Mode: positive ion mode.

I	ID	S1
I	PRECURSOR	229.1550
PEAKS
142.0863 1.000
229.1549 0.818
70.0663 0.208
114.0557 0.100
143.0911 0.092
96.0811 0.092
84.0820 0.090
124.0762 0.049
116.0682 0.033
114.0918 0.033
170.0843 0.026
Tentatively Tmap, CC(C(=O)N1CCCC1C(=O)[O-])[N+](C)(C)C (C11H21N2O3, [M]+). A better scan would help confirm this. (p = 0.56). Retention 0.3 min.
Structure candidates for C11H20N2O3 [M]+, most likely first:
  Tmap, CC(C(=O)N1CCCC1C(=O)[O-])[N+](C)(C)C, p=56%
  something else, p=44%

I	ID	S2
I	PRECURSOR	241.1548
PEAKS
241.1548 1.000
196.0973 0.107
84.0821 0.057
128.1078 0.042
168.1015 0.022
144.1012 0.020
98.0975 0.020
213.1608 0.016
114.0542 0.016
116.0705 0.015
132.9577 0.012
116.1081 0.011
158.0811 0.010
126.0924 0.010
Precursor loses CO to 213.1608, C2H7N to 196.0973. Ion formula C12H21N2O3+; adduct and structure open. A better scan would help confirm this. (p = 0.94). Retention 0.4 min.

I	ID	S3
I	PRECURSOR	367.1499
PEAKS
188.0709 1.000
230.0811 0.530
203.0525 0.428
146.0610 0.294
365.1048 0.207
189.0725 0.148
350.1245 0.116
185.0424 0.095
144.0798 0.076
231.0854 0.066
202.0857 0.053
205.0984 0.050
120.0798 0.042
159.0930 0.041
Precursor loses NH3 to 350.1245. [M+H]+ of C17H22N2O7; a weak lead is 1-beta-D-Glucopyranosyl-L-tryptophan, NC(Cc1cn(C2OC(CO)C(O)C(O)C2O)c2ccccc12)C(=O)O or something close to it. (p = 0.60). Retention 0.6 min.
Structure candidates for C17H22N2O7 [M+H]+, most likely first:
  Tryptophan 2-C-mannoside, NC(Cc1c(C2OC(CO)C(O)C(O)C2O)[nH]c2ccccc12)C(=O)O, p=29%
  1-beta-D-Glucopyranosyl-L-tryptophan, NC(Cc1cn(C2OC(CO)C(O)C(O)C2O)c2ccccc12)C(=O)O, p=9%
  NC(Cc1c[nH]c2ccccc12)C(=O)OC1C(O)OC(CO)C(O)C1O, p=4%
  something else, p=58%

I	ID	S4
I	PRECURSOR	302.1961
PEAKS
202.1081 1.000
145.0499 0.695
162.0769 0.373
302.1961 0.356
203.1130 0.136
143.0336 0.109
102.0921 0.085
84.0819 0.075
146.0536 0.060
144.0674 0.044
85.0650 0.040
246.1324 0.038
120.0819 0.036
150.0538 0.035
Fragments: 202.1081 C9H16NO4+, 145.0499 C6H9O4+. Likely CC1(C)CC(O)CC(C)(C)N1CCOC(=O)CCC(=O)O (C15H27NO5, [M+H]+). (p = 0.72). Retention 0.6 min.
Structure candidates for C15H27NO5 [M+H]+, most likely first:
  CC1(C)CC(O)CC(C)(C)N1CCOC(=O)CCC(=O)O, p=72%
  something else, p=28%

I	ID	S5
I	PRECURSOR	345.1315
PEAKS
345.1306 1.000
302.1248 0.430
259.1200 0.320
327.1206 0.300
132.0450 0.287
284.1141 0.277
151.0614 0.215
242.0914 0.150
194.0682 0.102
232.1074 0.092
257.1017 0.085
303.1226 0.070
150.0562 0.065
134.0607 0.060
Precursor loses H2O to 327.1206, HNCO to 302.1248. Retention 1.0 min.

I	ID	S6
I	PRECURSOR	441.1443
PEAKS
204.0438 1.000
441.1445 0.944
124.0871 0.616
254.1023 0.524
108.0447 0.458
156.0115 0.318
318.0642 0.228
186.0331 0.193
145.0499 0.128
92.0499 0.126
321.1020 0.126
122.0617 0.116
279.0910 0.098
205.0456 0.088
Peaks explained: 254.1023 C12H16NO5+, 204.0438 C6H10N3O3S+, 124.0871 C6H10N3+. Likely Cc1cc(C)nc(NS(=O)(=O)c2ccc(NC3OC(CO)C(O)C(O)C3O)cc2)n1 (C18H24N4O7S, [M+H]+). Class: Benzene and substituted derivatives. (p = 0.77). Retention 1.1 min.
Structure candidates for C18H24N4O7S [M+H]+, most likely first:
  Cc1cc(C)nc(NS(=O)(=O)c2ccc(NC3OC(CO)C(O)C(O)C3O)cc2)n1, p=77%
  something else, p=23%

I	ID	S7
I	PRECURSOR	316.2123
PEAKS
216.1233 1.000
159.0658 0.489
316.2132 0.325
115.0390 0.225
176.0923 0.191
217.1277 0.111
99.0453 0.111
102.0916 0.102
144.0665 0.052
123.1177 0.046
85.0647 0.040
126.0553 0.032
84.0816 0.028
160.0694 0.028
Tentatively COC(=O)CCC(=O)OCCN1C(C)(C)CC(O)CC1(C)C (C16H29NO5, [M+H]+). (p = 0.65). Retention 1.6 min.
Structure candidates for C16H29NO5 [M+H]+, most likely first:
  COC(=O)CCC(=O)OCCN1C(C)(C)CC(O)CC1(C)C, p=65%
  C=C(CC(=O)OC)OOCCN1C(C)(C)CC(O)CC1(C)C, p=6%
  COC(=O)CCC(=O)OCCN1C(C)(C)CCC(O)C1(C)C, p=3%
  something else, p=26%

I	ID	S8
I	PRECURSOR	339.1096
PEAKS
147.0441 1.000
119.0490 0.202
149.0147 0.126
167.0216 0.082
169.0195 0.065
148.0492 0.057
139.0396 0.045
Fragment formulas: 147.0441 C9H7O2+, 119.0490 C8H7O+. [M+H]+ of C16H18O8; a weak lead is 4-P-Coumaroylquinic acid, O=C(C=Cc1ccc(O)cc1)OC1C(O)CC(O)(C(=O)O)CC1O or something close to it. (p = 0.57). Retention 1.6 min.
Structure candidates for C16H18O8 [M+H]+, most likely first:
  O=C(C=Cc1ccc(O)cc1)OC1CC(O)(C(=O)O)CC(O)C1O, p=30%
  4-P-Coumaroylquinic acid, O=C(C=Cc1ccc(O)cc1)OC1C(O)CC(O)(C(=O)O)CC1O, p=12%
  something else, p=58%

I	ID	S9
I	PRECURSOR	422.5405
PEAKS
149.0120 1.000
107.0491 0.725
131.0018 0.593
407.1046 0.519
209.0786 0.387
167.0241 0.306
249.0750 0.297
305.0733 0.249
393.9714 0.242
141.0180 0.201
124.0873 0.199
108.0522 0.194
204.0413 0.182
Small ions: 124.0873 C6H10N3+, 107.0491 C7H7O+. Retention 1.7 min.

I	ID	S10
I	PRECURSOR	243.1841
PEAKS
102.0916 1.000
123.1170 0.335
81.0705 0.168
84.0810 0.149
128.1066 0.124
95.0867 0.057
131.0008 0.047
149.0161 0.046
Small ions: 123.1170 C9H15+, 84.0810 C5H10N+, 81.0705 C6H9+. Retention 1.8 min.

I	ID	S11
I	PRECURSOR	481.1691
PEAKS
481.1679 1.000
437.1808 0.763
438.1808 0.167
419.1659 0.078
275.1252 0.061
Best ion formula, uncertain: C21H30NaO11+. A better scan would help confirm this. (p = 0.90). Retention 1.9 min.

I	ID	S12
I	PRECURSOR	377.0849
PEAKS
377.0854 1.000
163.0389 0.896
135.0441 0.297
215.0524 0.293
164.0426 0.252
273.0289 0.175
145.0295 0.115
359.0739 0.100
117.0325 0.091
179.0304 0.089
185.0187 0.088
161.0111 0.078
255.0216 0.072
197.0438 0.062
Precursor loses H2O to 359.0739. Fragments: 215.0524 C7H12NaO6+, 163.0389 C9H7O3+, 135.0441 C8H7O2+. Tentatively Chlorogenic Acid, O=C(C=Cc1ccc(O)c(O)c1)OC1CC(O)(C(=O)O)CC(O)C1O (C16H18O9, [M+Na]+). (p = 0.55). Retention 2.1 min.
Structure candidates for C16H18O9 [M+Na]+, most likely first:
  Chlorogenic Acid, O=C(C=Cc1ccc(O)c(O)c1)OC1CC(O)(C(=O)O)CC(O)C1O, p=55%
  Cryptochlorogenic acid, O=C(C=Cc1ccc(O)c(O)c1)OC1C(O)CC(O)(C(=O)O)CC1O, p=13%
  1-Caffeoylquinic acid, O=C(C=Cc1ccc(O)c(O)c1)OC1(C(=O)O)CC(O)C(O)C(O)C1, p=5%
  something else, p=27%

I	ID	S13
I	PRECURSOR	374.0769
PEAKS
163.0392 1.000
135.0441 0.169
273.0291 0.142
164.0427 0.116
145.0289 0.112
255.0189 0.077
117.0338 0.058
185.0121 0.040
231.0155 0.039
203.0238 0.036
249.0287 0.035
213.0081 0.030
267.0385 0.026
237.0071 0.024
Not annotated. Retention 2.1 min.

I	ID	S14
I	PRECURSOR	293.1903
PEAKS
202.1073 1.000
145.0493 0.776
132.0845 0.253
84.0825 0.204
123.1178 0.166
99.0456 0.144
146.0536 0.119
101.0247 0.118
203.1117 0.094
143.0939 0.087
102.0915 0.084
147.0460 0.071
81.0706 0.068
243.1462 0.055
Small ions: 102.0915 C5H12NO+, 81.0706 C6H9+. Retention 2.5 min.

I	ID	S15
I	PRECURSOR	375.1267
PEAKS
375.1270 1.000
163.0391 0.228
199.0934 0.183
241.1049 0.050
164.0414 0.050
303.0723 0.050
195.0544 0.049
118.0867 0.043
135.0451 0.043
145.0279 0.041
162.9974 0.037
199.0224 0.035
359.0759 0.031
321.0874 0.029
Precursor loses C6H8O6 to 199.0934. Assigned ions: 241.1049 C10H18NaO5+, 199.0224 C6H8NaO6+, 163.0391 C9H7O3+, 145.0279 C9H5O2+, 135.0451 C8H7O2+. C14H24NaO10+; most likely C14H24O10 as [M+Na]+. No structure assigned. Retention 2.6 min.

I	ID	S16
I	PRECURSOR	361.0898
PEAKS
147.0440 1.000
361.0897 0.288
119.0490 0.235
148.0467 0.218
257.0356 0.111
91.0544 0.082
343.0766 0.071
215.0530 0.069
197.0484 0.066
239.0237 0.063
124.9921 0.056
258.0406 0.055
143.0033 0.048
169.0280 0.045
[M+Na]+ of C16H18O8; a weak lead is O=C(C=Cc1ccc(O)cc1)OC1CC(O)(C(=O)O)CC(O)C1O or something close to it. Class: Organooxygen compounds. A better scan would help confirm this. (p = 0.70). Retention 2.7 min.
Structure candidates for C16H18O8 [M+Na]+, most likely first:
  O=C(C=Cc1ccc(O)cc1)OC1CC(O)(C(=O)O)CC(O)C1O, p=36%
  4-P-Coumaroylquinic acid, O=C(C=Cc1ccc(O)cc1)OC1C(O)CC(O)(C(=O)O)CC1O, p=10%
  O=C(C=Cc1ccc(O)cc1)OC(=O)C1(O)CC(O)C(O)C(O)C1, p=3%
  something else, p=51%

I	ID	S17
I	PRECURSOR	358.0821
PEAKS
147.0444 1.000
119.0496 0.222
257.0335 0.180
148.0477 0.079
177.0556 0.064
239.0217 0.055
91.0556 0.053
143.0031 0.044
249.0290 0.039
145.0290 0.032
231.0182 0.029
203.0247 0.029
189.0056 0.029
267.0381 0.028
Not annotated. Retention 2.7 min.

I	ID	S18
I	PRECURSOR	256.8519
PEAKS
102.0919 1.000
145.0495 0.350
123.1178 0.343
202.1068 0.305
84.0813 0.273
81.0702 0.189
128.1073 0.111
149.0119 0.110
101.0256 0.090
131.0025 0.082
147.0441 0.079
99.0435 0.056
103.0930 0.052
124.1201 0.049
Unassigned. Retention 2.8 min.

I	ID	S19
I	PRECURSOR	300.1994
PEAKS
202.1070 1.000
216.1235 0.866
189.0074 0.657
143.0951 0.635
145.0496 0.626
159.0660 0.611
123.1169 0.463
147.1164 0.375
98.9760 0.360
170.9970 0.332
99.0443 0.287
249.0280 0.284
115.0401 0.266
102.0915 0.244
Small ions: 123.1169 C9H15+, 102.0915 C5H12NO+, 99.0443 C5H7O2+. Retention 2.9 min.

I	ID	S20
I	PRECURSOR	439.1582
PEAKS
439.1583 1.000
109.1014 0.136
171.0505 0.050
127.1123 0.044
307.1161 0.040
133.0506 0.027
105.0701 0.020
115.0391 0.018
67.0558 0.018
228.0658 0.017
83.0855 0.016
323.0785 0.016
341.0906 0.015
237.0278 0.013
Precursor loses C5H8O4 to 307.1161. C19H28NaO10+; most likely C19H28O10 as [M+Na]+. No structure assigned. Another ion of the same compound would help confirm this. (p = 0.72). Retention 2.9 min.

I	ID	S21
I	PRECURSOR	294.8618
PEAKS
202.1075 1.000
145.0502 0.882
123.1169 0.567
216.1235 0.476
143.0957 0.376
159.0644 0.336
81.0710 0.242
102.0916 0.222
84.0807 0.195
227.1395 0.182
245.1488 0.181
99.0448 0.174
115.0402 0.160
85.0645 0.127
Small ions: 84.0807 C5H10N+. Retention 3.0 min.

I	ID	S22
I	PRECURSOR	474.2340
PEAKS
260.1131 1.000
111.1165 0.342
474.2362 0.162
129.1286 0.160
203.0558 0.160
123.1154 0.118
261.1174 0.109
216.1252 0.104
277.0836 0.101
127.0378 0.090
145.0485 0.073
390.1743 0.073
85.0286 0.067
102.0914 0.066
Small ions: 111.1165 C8H15+, 102.0914 C5H12NO+, 85.0286 C4H5O2+. Retention 3.1 min.

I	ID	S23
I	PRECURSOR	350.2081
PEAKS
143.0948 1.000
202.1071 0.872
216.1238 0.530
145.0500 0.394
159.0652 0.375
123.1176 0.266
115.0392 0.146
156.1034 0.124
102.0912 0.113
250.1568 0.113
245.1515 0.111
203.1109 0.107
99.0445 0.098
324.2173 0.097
C18H28N3O4+; most likely C18H27N3O4 as [M+H]+. No structure assigned. A better scan would help confirm this. (p = 0.75). Retention 3.2 min.

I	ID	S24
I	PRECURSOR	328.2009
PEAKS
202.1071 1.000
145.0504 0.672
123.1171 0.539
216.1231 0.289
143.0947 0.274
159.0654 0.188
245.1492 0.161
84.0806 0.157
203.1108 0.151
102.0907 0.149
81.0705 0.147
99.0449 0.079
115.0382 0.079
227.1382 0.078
Small ions: 123.1171 C9H15+, 99.0449 C5H7O2+, 84.0806 C5H10N+, 81.0705 C6H9+. Retention 3.2 min.

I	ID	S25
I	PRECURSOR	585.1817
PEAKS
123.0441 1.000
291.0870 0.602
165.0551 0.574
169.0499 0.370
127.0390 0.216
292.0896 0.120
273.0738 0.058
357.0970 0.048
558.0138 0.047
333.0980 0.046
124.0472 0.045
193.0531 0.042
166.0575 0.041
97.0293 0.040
Assigned ions: 291.0870 C15H15O6+, 123.0441 C7H7O2+. [M+H]+ of C26H32O15; a weak lead is 3-hydroxyphloretin 2'-O-xylosylglucoside, O=C(CCc1ccc(O)c(O)c1)c1c(O)cc(O)cc1OC1OC(COC2OCC(O)C(O)C2O)C(O)C(O)C1O or something close to it. (p = 0.52). Retention 3.2 min.

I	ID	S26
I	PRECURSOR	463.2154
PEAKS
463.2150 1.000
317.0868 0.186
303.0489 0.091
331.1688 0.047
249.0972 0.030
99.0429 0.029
Ion formula C19H36NaO11+; adduct and structure open. A better scan would help confirm this. Retention 3.2 min.

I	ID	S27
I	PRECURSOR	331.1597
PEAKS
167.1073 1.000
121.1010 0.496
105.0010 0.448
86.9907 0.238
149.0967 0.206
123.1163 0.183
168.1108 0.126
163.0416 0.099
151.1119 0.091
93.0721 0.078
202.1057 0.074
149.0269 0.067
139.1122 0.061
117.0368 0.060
Small ions: 167.1073 C10H15O2+, 149.0967 C10H13O+, 139.1122 C9H15O+, 121.1010 C9H13+. Retention 3.3 min.

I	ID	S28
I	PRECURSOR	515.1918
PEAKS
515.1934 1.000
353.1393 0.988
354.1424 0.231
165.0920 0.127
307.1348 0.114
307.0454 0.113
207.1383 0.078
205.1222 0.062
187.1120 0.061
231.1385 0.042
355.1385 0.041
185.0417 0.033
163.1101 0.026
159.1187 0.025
Precursor loses C6H10O5 to 353.1393. Fragment formulas: 353.1393 C16H26NaO5S+, 307.1348 C15H24NaO3S+, 165.0920 C10H13O2+. Best ion formula, uncertain: C22H36NaO10S+. (p = 0.64). Retention 3.3 min.

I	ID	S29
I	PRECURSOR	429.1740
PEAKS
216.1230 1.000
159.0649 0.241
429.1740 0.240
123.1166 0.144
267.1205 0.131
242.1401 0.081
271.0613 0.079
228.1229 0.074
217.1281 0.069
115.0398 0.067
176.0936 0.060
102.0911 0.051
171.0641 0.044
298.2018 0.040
Precursor loses C6H10O5 to 267.1205. Ion formula C18H30NaO10+; adduct and structure open. A better scan would help confirm this. Much of the strong signal is not assigned to this ion. Retention 3.4 min.

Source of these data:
Species: Malus domestica
Mass spectrometer: maXis
Study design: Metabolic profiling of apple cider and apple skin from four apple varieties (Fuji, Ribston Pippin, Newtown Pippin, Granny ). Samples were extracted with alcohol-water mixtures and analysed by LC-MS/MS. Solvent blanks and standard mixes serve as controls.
Strain: Newtown Pippin
Material: apple cider
